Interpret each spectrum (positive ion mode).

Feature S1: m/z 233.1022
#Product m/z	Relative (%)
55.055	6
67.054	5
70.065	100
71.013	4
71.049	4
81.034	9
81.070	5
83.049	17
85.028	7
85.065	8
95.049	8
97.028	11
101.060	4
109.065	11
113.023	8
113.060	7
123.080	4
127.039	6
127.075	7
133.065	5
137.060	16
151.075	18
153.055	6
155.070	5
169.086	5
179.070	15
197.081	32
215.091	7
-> Losses from the precursor: 2 H2O to 197.081, 3 H2O to 179.070. By mass alone: 155.070 C8H11O3+, 127.075 C7H11O2+, 127.039 C6H7O3+, 113.060 C6H9O2+, 113.023 C5H5O3+, 109.065 C7H9O+, 97.028 C5H5O2+, 95.049 C6H7O+, 85.065 C5H9O+, 85.028 C4H5O2+, 83.049 C5H7O+, 81.070 C6H9+, 81.034 C5H5O+, 70.065 C4H8N+, 55.055 C4H7+. Retention 1.5 min.

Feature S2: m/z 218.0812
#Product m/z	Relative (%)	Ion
67.054	8	C5H7+
71.049	3
73.028	7	C3H5O2+
79.054	4
81.070	3
85.065	14
93.070	8	C7H9+
95.049	5	C6H7O+
97.028	4
99.044	9	C5H7O2+
107.086	3
111.080	8
113.060	5	C6H9O2+
121.065	6	C8H9O+ (loss of C4H3NO2)
131.049	14	C9H7O+ (loss of C3H5NO2)
135.080	8	C9H11O+ (loss of C3HNO2)
139.039	5	C7H7O3+ (loss of C5H5N)
139.075	6
144.081	39	C10H10N+ (loss of C2H2O3)
145.084	7
157.086	4
159.044	100	C10H7O2+ (loss of C2H5NO)
159.065	6
160.047	5
163.076	3
181.086	10
183.102	14
218.081	98	precursor
-> Best ion formula, uncertain: C12H12NO3+. Estimated probability 0.81. Retention 1.5 min.

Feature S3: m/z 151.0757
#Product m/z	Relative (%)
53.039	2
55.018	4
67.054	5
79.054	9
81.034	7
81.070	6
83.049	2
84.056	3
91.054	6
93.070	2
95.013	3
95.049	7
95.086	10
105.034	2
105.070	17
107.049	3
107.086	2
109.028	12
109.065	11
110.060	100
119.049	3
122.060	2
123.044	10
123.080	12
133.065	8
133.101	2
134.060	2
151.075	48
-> Ion formula C9H11O2+; adduct and structure open. Retention 1.6 min.

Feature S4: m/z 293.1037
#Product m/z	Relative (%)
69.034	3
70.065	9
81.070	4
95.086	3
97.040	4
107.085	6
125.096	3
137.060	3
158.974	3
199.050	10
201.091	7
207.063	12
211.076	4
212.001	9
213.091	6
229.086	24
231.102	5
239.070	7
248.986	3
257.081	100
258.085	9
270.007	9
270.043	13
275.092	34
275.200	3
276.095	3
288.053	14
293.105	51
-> By mass alone: 107.085 C8H11+, 70.065 C4H8N+. Retention 1.6 min.

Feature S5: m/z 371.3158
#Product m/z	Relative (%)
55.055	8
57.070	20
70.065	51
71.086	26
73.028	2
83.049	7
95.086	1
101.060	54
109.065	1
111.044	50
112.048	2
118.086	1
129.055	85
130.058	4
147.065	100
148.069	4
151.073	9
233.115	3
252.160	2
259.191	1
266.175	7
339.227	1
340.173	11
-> By mass alone: 147.065 C6H11O4+, 129.055 C6H9O3+, 111.044 C6H7O2+, 101.060 C5H9O2+, 83.049 C5H7O+, 71.086 C5H11+, 70.065 C4H8N+, 57.070 C4H9+, 55.055 C4H7+. Retention 1.6 min.

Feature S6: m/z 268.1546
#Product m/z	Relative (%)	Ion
55.055	1	C4H7+
57.070	1	C4H9+
67.054	1	C5H7+
70.065	12
81.070	1	C6H9+
84.081	1
93.070	1	C7H9+
95.086	2	C7H11+
97.065	1	C6H9O+
110.060	1
124.076	1
136.062	5
139.076	1	C8H11O2+
166.123	16	C10H16NO+
167.032	1
167.126	1
181.086	1	C10H13O3+ (loss of C4H9NO)
184.133	9	C10H18NO2+ (loss of C4H4O2)
209.070	1
223.123	1
224.165	2	C13H22NO2+ (loss of CO2)
236.095	1
244.885	1
245.048	1
250.105	1
250.144	2	C14H20NO3+ (loss of H2O)
251.118	13
268.155	100	precursor
-> Best ion formula, uncertain: C14H22NO4+. This ion alone may not settle the call. Estimated probability 0.51. Retention 1.6 min.

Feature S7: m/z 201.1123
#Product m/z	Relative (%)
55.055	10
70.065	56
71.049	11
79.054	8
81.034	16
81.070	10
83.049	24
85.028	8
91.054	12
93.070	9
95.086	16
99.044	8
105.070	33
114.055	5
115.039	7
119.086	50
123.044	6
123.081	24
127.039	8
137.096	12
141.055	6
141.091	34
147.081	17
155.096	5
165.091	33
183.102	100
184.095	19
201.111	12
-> Losses from the precursor: H2O to 183.102, 2 H2O to 165.091, 3 H2O to 147.081, C2H4O2 to 141.091. By mass alone: 141.091 C8H13O2+, 141.055 C7H9O3+, 137.096 C9H13O+, 127.039 C6H7O3+, 123.081 C8H11O+, 115.039 C5H7O3+, 99.044 C5H7O2+, 95.086 C7H11+, 93.070 C7H9+, 85.028 C4H5O2+, 83.049 C5H7O+, 81.070 C6H9+, 81.034 C5H5O+, 79.054 C6H7+, 71.049 C4H7O+, 70.065 C4H8N+, 55.055 C4H7+. Retention 1.6 min.

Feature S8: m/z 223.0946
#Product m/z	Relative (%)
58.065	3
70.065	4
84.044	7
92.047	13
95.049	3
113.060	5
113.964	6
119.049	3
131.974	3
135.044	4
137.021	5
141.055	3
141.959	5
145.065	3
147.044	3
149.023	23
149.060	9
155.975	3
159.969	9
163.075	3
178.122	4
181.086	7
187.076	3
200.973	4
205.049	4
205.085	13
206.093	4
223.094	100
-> By mass alone: 141.055 C7H9O3+, 113.060 C6H9O2+, 95.049 C6H7O+, 84.044 C4H6NO+, 70.065 C4H8N+, 58.065 C3H8N+. Retention 1.6 min.

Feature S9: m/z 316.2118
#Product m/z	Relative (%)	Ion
57.070	1
62.060	6	C2H8NO+
70.065	4	C4H8N+
81.070	6	C6H9+
84.081	3
86.096	1
95.085	1
102.091	100	C5H12NO+
103.095	3
115.039	4
116.107	2
118.065	2
123.117	24	C9H15+
124.120	1
128.107	4
130.065	2
133.050	1
159.065	3
176.092	4
178.042	2
184.170	2
216.123	13	C10H18NO4+
245.025	2
256.993	3
257.024	3
287.035	7
299.035	6
316.212	74	precursor
-> Tentatively COC(=O)CCC(=O)OCCN1C(C)(C)CC(O)CC1(C)C or a related isomer (C16H29NO5, [M+H]+). Estimated probability 0.52. Retention 1.7 min.
Possible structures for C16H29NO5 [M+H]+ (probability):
COC(=O)CCC(=O)OCCN1C(C)(C)CC(O)CC1(C)C: 16%
C=C(CC(=O)OC)OOCCN1C(C)(C)CC(O)CC1(C)C: 6%
COC(=O)CCC(=O)OCCN1C(C)(C)CCC(O)C1(C)C: 5%
COC(=O)CCC(=O)OC1CC(C)(C)N(CCO)C(C)(C)C1 (in silico): 3%
not listed: 70%

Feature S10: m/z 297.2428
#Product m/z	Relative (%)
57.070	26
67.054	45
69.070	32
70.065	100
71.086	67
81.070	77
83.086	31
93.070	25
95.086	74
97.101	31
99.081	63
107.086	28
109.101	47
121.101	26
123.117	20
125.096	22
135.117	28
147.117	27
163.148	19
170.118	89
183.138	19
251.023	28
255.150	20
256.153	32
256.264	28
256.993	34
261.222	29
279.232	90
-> Losses from the precursor: H2O to 279.232, 2 H2O to 261.222. By mass alone: 163.148 C12H19+, 135.117 C10H15+, 125.096 C8H13O+, 123.117 C9H15+, 121.101 C9H13+, 109.101 C8H13+, 107.086 C8H11+, 99.081 C6H11O+, 97.101 C7H13+, 95.086 C7H11+, 93.070 C7H9+, 83.086 C6H11+, 81.070 C6H9+, 71.086 C5H11+, 70.065 C4H8N+, 69.070 C5H9+, 67.054 C5H7+, 57.070 C4H9+. Retention 1.7 min.

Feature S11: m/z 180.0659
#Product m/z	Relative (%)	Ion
57.070	3
79.054	5	C6H7+
81.070	3
91.054	4
93.070	5	C7H9+ (loss of C2HNO3)
94.065	100	C6H8N+ (loss of C3H2O3)
95.049	10	C6H7O+ (loss of C3H3NO2)
95.068	4
97.028	3
105.070	7	C8H9+ (loss of CHNO3)
107.049	3
107.086	4
119.049	6	C8H7O+ (loss of CH3NO2)
120.045	7	C7H6NO+ (loss of C2H4O2)
121.065	11	C8H9O+ (loss of CHNO2)
133.065	7
135.044	4
135.081	9
136.076	21	C8H10NO+ (loss of CO2)
137.060	9	C8H9O2+ (loss of HNCO)
138.055	16	C7H8NO2+ (loss of C2H2O)
151.075	4
152.070	4
161.060	7
162.055	15	C9H8NO2+ (loss of H2O)
163.039	3
163.075	3
180.065	77	precursor
-> Tentatively 4-Acetamidobenzoic acid, CC(=O)Nc1ccc(C(=O)O)cc1 (C9H9NO3, [M+H]+). Estimated probability 0.64. Retention 1.7 min.
Possible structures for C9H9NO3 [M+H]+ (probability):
4-Acetamidobenzoic acid, CC(=O)Nc1ccc(C(=O)O)cc1: 64%
not listed: 36%

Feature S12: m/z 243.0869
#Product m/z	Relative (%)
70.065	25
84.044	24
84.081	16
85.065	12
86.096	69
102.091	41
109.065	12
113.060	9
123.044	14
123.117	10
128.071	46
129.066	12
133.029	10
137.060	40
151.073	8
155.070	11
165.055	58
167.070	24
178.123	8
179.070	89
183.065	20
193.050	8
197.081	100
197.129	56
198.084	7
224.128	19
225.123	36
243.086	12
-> Losses from the precursor: CH2O2 to 197.081, C2H4O2 to 183.065, CH2O2 + H2O to 179.070. By mass alone: 155.070 C8H11O3+, 137.060 C8H9O2+, 123.044 C7H7O2+, 113.060 C6H9O2+, 109.065 C7H9O+, 85.065 C5H9O+, 84.081 C5H10N+, 84.044 C4H6NO+, 70.065 C4H8N+. Retention 1.7 min.

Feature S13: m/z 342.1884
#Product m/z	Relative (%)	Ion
57.070	1
69.070	1
70.065	12	C4H8N+
71.086	1
81.070	3
93.070	1
95.049	2
95.086	3	C7H11+
109.101	6	C8H13+
151.074	1
163.076	1
213.022	3
213.044	3
231.054	2
241.016	2
266.995	1
269.010	2
273.065	5
278.051	23
279.051	2
291.074	1
301.033	2
301.064	3
309.145	4
319.078	9
324.178	69	C21H26NS+ (loss of H2O)
325.181	8
342.189	100	precursor
-> Likely Tibalosin, CC(NCCCCc1ccccc1)C(O)c1ccc2c(c1)CCS2 (C21H27NOS, [M+H]+). Estimated probability 0.82. Retention 1.7 min.
Possible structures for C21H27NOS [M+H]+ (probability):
Tibalosin, CC(NCCCCc1ccccc1)C(O)c1ccc2c(c1)CCS2: 82%
not listed: 18%

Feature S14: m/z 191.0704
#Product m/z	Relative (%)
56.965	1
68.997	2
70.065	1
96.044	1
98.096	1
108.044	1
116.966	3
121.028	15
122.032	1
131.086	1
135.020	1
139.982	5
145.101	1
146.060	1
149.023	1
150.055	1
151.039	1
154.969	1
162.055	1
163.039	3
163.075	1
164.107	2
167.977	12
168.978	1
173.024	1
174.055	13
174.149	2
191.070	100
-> Best ion formula, uncertain: C11H11O3+. Retention 1.8 min.

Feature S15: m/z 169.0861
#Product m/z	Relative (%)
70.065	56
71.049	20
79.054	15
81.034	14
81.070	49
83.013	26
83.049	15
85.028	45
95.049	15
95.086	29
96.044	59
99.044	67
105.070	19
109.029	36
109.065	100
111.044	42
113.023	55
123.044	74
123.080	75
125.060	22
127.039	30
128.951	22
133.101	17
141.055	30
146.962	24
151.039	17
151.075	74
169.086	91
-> Losses from the precursor: H2O to 151.075, CH2O2 to 123.080, C2H6O to 123.044, C2H4O2 to 109.065. By mass alone: 151.075 C9H11O2+, 141.055 C7H9O3+, 127.039 C6H7O3+, 125.060 C7H9O2+, 123.080 C8H11O+, 123.044 C7H7O2+, 113.023 C5H5O3+, 111.044 C6H7O2+, 109.065 C7H9O+, 109.029 C6H5O2+, 105.070 C8H9+, 99.044 C5H7O2+, 96.044 C5H6NO+, 95.086 C7H11+, 95.049 C6H7O+, 85.028 C4H5O2+, 83.049 C5H7O+, 83.013 C4H3O2+, 81.070 C6H9+, 81.034 C5H5O+, 79.054 C6H7+, 71.049 C4H7O+. Retention 1.8 min.

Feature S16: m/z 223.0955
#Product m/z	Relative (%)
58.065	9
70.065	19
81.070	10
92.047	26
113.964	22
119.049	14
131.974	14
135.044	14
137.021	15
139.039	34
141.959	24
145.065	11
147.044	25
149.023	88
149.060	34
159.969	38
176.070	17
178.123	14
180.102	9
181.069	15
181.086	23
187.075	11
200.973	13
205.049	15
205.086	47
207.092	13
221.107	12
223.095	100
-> Losses from the precursor: H2O to 205.086, 2 H2O to 187.075, C2H2O to 181.086. By mass alone: 139.039 C7H7O3+, 81.070 C6H9+, 70.065 C4H8N+, 58.065 C3H8N+. Retention 1.8 min.

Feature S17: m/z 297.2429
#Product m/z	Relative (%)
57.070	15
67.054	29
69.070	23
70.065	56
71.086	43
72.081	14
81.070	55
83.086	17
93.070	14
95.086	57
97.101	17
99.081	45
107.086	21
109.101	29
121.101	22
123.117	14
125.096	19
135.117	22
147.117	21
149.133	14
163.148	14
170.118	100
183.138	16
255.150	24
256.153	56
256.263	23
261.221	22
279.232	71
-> Losses from the precursor: H2O to 279.232, 2 H2O to 261.221. By mass alone: 163.148 C12H19+, 149.133 C11H17+, 135.117 C10H15+, 125.096 C8H13O+, 123.117 C9H15+, 121.101 C9H13+, 109.101 C8H13+, 107.086 C8H11+, 99.081 C6H11O+, 97.101 C7H13+, 95.086 C7H11+, 93.070 C7H9+, 83.086 C6H11+, 81.070 C6H9+, 72.081 C4H10N+, 71.086 C5H11+, 70.065 C4H8N+, 69.070 C5H9+, 67.054 C5H7+, 57.070 C4H9+. Retention 1.9 min.

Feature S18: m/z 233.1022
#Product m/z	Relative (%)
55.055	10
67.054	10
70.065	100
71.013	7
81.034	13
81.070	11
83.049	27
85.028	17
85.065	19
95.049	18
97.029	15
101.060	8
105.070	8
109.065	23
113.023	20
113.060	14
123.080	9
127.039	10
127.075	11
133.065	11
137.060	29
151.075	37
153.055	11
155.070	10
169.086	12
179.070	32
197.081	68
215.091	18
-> Losses from the precursor: H2O to 215.091, 2 H2O to 197.081, 3 H2O to 179.070, CH2O2 + H2O to 169.086. By mass alone: 155.070 C8H11O3+, 127.075 C7H11O2+, 127.039 C6H7O3+, 123.080 C8H11O+, 113.060 C6H9O2+, 113.023 C5H5O3+, 109.065 C7H9O+, 101.060 C5H9O2+, 97.029 C5H5O2+, 95.049 C6H7O+, 85.065 C5H9O+, 85.028 C4H5O2+, 83.049 C5H7O+, 81.070 C6H9+, 81.034 C5H5O+, 71.013 C3H3O2+, 70.065 C4H8N+, 67.054 C5H7+, 55.055 C4H7+. Retention 1.9 min.

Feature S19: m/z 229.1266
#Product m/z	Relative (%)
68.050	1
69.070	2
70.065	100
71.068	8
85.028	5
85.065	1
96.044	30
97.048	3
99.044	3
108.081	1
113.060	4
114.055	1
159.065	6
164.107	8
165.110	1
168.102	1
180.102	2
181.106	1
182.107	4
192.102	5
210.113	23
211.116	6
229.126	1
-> Likely formula C11H17NO4 ([M+H]+, ion C11H18NO4+). The selected precursor is its M+1 isotope peak. Estimated probability 0.81. Retention 1.9 min.

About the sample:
Source given for the study: Alternaria
Acquired on: Q Exactive
Study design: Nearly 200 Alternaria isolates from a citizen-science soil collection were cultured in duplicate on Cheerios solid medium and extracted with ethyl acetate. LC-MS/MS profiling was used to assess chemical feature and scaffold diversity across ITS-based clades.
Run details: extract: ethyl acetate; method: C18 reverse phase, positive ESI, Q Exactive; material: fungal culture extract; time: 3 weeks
Data set: Chemical and Genetic Fungal Diversity
